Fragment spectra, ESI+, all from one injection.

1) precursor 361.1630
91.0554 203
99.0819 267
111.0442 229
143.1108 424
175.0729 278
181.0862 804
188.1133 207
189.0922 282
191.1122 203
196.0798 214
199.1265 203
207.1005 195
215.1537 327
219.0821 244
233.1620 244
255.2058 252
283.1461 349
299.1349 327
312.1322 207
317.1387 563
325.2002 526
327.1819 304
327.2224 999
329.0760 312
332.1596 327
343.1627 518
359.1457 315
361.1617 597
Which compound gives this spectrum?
Composition C20H25O6+; not identified further. A better scan would help confirm this. Much of the strong signal is not assigned to this ion. tR 212 s.

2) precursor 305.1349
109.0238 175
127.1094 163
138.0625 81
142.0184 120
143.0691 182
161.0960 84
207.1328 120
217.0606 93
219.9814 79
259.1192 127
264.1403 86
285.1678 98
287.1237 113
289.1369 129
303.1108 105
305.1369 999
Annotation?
Best ion formula, uncertain: C15H22NaO5+. A better scan would help confirm this. tR 211 s.

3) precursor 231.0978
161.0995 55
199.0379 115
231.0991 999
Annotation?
Best ion formula, uncertain: C12H16NaO3+. This ion alone may not settle the call. tR 209 s.

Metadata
Source: Homo sapiens
Mass spectrometer: maXis
Preparation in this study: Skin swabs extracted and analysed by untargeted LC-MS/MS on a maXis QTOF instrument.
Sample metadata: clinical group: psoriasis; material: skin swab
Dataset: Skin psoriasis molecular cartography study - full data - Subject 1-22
Tags: Skin, Psoriasis
Repository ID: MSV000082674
